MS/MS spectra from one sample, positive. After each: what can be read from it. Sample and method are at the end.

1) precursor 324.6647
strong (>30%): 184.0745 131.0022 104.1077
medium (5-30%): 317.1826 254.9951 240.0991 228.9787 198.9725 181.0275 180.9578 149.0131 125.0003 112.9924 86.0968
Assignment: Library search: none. No confident formula. Fragments with one fitting formula: 104.1077 C5H14NO+, 86.0968 C5H12N+. It comes off at 391 s.

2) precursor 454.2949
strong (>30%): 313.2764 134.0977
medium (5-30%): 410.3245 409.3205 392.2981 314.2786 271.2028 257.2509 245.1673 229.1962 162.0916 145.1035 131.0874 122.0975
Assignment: Best ion formula, uncertain: C21H45NO7P+. Likely class: Glycerophospholipids. Confidence 0.68. It comes off at 414 s.
Annotated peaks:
  122.0975 = C8H12N+
  134.0977 = C9H12N+
  162.0916 = C10H12NO+
  229.1962 = C17H25+
  313.2764 = C19H37O3+ (C2H8NO4P lost)

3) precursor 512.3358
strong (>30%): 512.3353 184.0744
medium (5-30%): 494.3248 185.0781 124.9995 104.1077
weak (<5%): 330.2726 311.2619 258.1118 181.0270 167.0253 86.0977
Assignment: A weak lead: LPC 16:0;O, C24H50NO8P, [M+H]+. Confidence 0.96. It comes off at 353 s.
Annotated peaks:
  104.1077 = C5H14NO+
  184.0744 = C5H15NO4P+
  494.3248 = C24H49NO7P+ (H2O lost)
  512.3353 = C24H51NO8P+ precursor

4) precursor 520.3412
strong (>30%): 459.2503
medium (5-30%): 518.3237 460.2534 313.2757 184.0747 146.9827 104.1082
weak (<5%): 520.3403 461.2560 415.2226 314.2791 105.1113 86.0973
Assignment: Composition C26H51NO7P+; not identified further. A better scan would help confirm this. Some main peaks are unassigned, so the spectrum may be mixed. It comes off at 420 s.

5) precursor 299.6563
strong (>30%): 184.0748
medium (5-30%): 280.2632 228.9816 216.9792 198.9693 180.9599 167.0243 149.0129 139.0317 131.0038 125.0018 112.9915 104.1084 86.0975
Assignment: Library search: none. No confident formula. Fragments with one fitting formula: 86.0975 C5H12N+. It comes off at 386 s.

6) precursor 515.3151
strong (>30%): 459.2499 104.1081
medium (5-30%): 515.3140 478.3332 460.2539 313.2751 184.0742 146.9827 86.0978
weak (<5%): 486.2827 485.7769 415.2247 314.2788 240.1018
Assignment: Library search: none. No confident formula. Fragments with one fitting formula: 104.1081 C5H14NO+, 86.0978 C5H12N+. It comes off at 424 s.

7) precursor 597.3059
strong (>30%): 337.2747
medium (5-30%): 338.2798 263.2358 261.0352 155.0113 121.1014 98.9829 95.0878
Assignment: A weak lead: LPI 18:2, C27H49O12P, [M+H]+. Confidence 0.66. It comes off at 398 s.
Annotated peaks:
  121.1014 = C9H13+
  155.0113 = C3H8O5P+
  337.2747 = C21H37O3+

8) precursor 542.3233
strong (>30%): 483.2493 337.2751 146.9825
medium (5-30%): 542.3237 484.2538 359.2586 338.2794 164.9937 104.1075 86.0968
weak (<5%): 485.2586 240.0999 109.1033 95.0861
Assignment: Ion C26H50NNaO7P+, likely [M+Na]+ of C26H50NO7P; structure open. Confidence 1.00. It comes off at 404 s.
Annotated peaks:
  86.0968 = C5H12N+
  104.1075 = C5H14NO+
  146.9825 = C2H5NaO4P+
  164.9937 = C2H7NaO5P+
  483.2493 = C23H41NaO7P+ (C3H9N lost)
  542.3237 = C26H50NNaO7P+ precursor

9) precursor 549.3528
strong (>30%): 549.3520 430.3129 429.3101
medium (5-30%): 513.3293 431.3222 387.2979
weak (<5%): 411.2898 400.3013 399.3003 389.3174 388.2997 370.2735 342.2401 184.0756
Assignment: Ion C28H50N2NaO7+, likely [M+Na]+ of C28H50N2O7; structure open. Another ion of the same compound would help confirm this. Confidence 0.80. It comes off at 335 s.
Annotated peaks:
  399.3003 = C23H40N2NaO2+ (C5H10O5 lost)
  429.3101 = C24H42N2NaO3+ (C4H8O4 lost)
  549.3520 = C28H50N2NaO7+ precursor

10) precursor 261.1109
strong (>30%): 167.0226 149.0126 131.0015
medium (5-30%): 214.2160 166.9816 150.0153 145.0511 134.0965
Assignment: Likely calcium adduct ion: CaC7H22N2O4Na+. Confidence 0.60. It comes off at 309 s.

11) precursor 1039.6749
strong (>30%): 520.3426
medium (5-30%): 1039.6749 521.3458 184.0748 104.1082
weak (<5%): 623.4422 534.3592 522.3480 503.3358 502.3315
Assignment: Composition C52H101N2O14P2+; not identified further. Another ion of the same compound would help confirm this. Some main peaks are unassigned, so the spectrum may be mixed. It comes off at 410 s.

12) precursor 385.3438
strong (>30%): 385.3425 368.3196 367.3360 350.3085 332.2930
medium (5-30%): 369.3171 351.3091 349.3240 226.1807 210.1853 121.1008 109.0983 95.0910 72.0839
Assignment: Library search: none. Ranked ion formulas (unconfirmed): C22H45N2O3+, score 0.95. The first would be C22H44N2O3 as [M+H]+. If C22H45N2O3+: peaks explained: 368.3196 C22H42NO3+, 367.3360 C22H43N2O2+, 350.3085 C22H40NO2+, 349.3240 C22H41N2O+, 226.1807 C13H24NO2+. Mass differences fit NH3 to 368.3196, H2O + NH3 to 350.3085, 2 H2O to 349.3240. It comes off at 315 s.

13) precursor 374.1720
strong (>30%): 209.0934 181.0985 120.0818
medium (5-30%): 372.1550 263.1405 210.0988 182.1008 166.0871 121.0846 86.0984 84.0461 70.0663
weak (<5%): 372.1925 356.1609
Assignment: Ion C19H24N3O5+, likely [M+H]+ of C19H23N3O5; structure open. Confidence 0.73. It comes off at 220 s.
Ranked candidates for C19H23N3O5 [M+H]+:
  O=C1CCC(C(=O)N2CCCC2C(=O)NC(Cc2ccccc2)C(=O)O)N1 (in silico), p=0.12
  O=C1CCC(C(=O)NC(Cc2ccccc2)C(=O)N2CCCC2C(=O)O)N1, p=0.05
  something else, p=0.83
Annotated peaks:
  70.0663 = C4H8N+
  120.0818 = C8H10N+
  166.0871 = C9H12NO2+
  181.0985 = C9H13N2O2+ (C10H11NO3 lost)
  209.0934 = C10H13N2O3+ (C9H11NO2 lost)
  263.1405 = C14H19N2O3+ (C5H5NO2 lost)
  356.1609 = C19H22N3O4+ (H2O lost)

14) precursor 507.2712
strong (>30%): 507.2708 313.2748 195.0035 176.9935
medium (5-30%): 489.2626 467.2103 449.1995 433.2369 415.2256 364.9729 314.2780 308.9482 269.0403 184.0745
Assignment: Likely the lipid LPG 16:0 (C22H45O9P, [M+Na]+). Confidence 0.81. It comes off at 427 s.
Annotated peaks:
  176.9935 = C3H7NaO5P+
  184.0745 = C9H12O4+•
  195.0035 = C3H9NaO6P+
  313.2748 = C19H37O3+ (C3H8NaO6P lost)
  489.2626 = C22H43NaO8P+ (H2O lost)
  507.2708 = C22H45NaO9P+ precursor

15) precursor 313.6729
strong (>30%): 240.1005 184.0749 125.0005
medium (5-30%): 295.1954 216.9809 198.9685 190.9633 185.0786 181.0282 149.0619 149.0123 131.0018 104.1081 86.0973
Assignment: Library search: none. No confident formula. Fragments with one fitting formula: 104.1081 C5H14NO+, 86.0973 C5H12N+. It comes off at 415 s.

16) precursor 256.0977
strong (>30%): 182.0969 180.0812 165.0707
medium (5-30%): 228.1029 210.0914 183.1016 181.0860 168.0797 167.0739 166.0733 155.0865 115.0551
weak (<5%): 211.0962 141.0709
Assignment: [M+H]+ of C15H13NO3; best candidate, uncertain: O=Cc1ccc2n1C(Cc1ccccc1)C(=O)OC2. Confidence 0.63. It comes off at 269 s.
Ranked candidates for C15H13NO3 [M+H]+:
  O=Cc1ccc2n1C(Cc1ccccc1)C(=O)OC2, p=0.63
  O=C(O)Cc1cc2c([nH]1)C(=O)c1ccccc1CC2, p=0.04
  something else, p=0.33
Annotated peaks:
  115.0551 = C9H7+ (C6H7NO3 lost)
  155.0865 = C12H11+ (C3H3NO3 lost)
  165.0707 = C13H9+ (C2H5NO3 lost)
  167.0739 = C12H9N+•
  180.0812 = C13H10N+ (C2H4O3 lost)
  182.0969 = C13H12N+ (C2H2O3 lost)
  228.1029 = C14H14NO2+ (CO lost)

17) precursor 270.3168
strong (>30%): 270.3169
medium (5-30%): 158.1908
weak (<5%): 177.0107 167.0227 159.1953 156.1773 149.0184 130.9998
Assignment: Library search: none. Ranked ion formulas (unconfirmed): C18H40N+, score 0.46. Fragments with one fitting formula: 158.1908 C10H24N+. It comes off at 403 s.

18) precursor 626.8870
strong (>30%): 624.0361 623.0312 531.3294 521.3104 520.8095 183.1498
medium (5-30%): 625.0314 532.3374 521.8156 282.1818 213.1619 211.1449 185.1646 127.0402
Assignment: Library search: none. No confident formula. Fragments with one fitting formula: 127.0402 C6H7O3+. It comes off at 257 s.

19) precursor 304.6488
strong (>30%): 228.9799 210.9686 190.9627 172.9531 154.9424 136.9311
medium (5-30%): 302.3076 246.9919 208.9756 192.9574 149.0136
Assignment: Reads as inorganic or metal-containing ion. Confidence 0.80. It comes off at 407 s.

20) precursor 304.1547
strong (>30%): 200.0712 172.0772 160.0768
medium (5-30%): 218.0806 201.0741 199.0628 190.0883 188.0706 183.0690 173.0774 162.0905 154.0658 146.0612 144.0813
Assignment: Ion C17H22NO4+, likely [M+H]+ of C17H21NO4; structure open. Confidence 0.87. It comes off at 234 s.
Annotated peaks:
  144.0813 = C10H10N+ (C7H12O4 lost)
  146.0612 = C9H8NO+ (C8H14O3 lost)
  154.0658 = C11H8N+ (C6H14O4 lost)
  160.0768 = C10H10NO+ (C7H12O3 lost)
  172.0772 = C11H10NO+ (C6H12O3 lost)
  190.0883 = C11H12NO2+ (C6H10O2 lost)
  200.0712 = C12H10NO2+ (C5H12O2 lost)

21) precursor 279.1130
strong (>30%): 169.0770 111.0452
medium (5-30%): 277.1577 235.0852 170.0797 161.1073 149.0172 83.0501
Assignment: Best ion formula, uncertain: C17H15N2O2+. Confidence 0.67. It comes off at 219 s.
Ranked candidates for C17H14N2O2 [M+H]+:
  2-(3-naphthalen-1-yl-1,2,4-oxadiazol-5-yl)cyclopentan-1-one, O=C1CCCC1c1nc(-c2cccc3ccccc23)no1, p=0.19
  2-(3-naphthalen-2-yl-1,2,4-oxadiazol-5-yl)cyclopentan-1-one, O=C1CCCC1c1nc(-c2ccc3ccccc3c2)no1, p=0.04
  OCc1ccc(Cn2c3ccccc3c3ccncc32)o1 (in silico), p=0.03
  Cc1ccc(C(O)n2c3ccccc3c3ccncc32)o1 (in silico), p=0.03
  something else, p=0.71
Annotated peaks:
  83.0501 = C5H7O+ (C12H8N2O lost)
  111.0452 = C6H7O2+ (C11H8N2 lost)
  169.0770 = C11H9N2+ (C6H6O2 lost)

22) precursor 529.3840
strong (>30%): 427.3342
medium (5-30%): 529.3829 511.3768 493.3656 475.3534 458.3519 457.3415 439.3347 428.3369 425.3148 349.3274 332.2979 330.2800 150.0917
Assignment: Best ion formula, uncertain: C28H53N2O7+. Confidence 0.69. It comes off at 329 s.
Annotated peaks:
  150.0917 = C9H12NO+
  332.2979 = C22H38NO+ (C6H15NO6 lost)
  425.3148 = C24H43NO5+•
  427.3342 = C27H43N2O2+ (CH10O5 lost)
  439.3347 = C28H43N2O2+ (H10O5 lost)
  458.3519 = C25H48NO6+ (C3H5NO lost)
  493.3656 = C28H49N2O5+ (2 H2O lost)
  511.3768 = C28H51N2O6+ (H2O lost)
  529.3829 = C28H53N2O7+ precursor

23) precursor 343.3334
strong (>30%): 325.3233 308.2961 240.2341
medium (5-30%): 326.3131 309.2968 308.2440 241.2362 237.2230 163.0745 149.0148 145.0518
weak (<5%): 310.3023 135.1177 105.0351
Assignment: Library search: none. Ranked ion formulas (unconfirmed): C20H43N2O2+, score 0.92. The first would be C20H42N2O2 as [M+H]+. If C20H43N2O2+: assigned ions: 325.3233 C20H41N2O+, 308.2961 C20H38NO+, 240.2341 C15H30NO+, 135.1177 C10H15+. Mass differences fit H2O to 325.3233, H2O + NH3 to 308.2961. It comes off at 341 s.

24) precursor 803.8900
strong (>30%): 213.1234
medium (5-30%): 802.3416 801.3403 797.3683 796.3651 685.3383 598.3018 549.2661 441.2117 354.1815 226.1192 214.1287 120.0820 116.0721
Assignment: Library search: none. No confident formula. Fragments with one fitting formula: 120.0820 C8H10N+, 116.0721 C5H10NO2+. It comes off at 251 s.

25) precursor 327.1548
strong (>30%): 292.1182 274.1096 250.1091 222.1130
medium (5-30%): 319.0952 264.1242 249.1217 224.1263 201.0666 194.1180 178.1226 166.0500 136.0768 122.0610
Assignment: Ion C15H23N2O6+, likely [M+H]+ of C15H22N2O6; structure open. Confidence 0.73. It comes off at 221 s.
Annotated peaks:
  122.0610 = C7H8NO+
  136.0768 = C8H10NO+ (C7H13NO5 lost)
  166.0500 = C8H8NO3+ (C7H15NO3 lost)
  194.1180 = C11H16NO2+ (C4H7NO4 lost)
  222.1130 = C12H16NO3+ (C3H7NO3 lost)
  250.1091 = C13H16NO4+ (C2H7NO2 lost)
  264.1242 = C14H18NO4+ (CH5NO2 lost)
  274.1096 = C15H16NO4+ (2 H2O + NH3 lost)

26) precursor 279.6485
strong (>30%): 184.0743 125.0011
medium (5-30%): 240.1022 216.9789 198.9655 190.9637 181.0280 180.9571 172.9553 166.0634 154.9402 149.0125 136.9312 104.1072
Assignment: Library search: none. No confident formula. It comes off at 404 s.

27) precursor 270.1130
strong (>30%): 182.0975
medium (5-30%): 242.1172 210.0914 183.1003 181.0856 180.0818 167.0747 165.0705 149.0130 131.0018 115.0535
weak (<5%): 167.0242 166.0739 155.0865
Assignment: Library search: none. Ranked ion formulas (unconfirmed): C16H16NO3+, score 0.90. The first would be C16H15NO3 as [M+H]+. If C16H16NO3+: fragments: 182.0975 C13H12N+, 180.0818 C13H10N+, 165.0705 C13H9+. Mass differences fit C2H4O2 to 210.0914. It comes off at 296 s.

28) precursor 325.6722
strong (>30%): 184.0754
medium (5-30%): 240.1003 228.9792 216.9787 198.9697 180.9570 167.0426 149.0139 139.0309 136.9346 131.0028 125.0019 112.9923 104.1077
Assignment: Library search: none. No confident formula. Fragments with one fitting formula: 104.1077 C5H14NO+. It comes off at 412 s.

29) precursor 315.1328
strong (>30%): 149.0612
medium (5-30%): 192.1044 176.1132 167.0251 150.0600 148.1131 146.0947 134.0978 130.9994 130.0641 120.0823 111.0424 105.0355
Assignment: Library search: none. No confident formula. Fragments with one fitting formula: 148.1131 C10H14N+, 134.0978 C9H12N+, 120.0823 C8H10N+. It comes off at 231 s.

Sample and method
Source given for the study: food fermentation metagenome
Acquired on: maXis
Preparation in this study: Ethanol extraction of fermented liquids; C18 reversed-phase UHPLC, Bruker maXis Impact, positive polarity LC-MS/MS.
Sample metadata: material: Grain_mixture_only_brewing; extract: ethanol; method: C18 RP-UHPLC, positive mode, maXis Impact; food ontology: grain_fermented; setting: beverage
Project: GFOP - Food - Plate3 fermentedLQ
Accession: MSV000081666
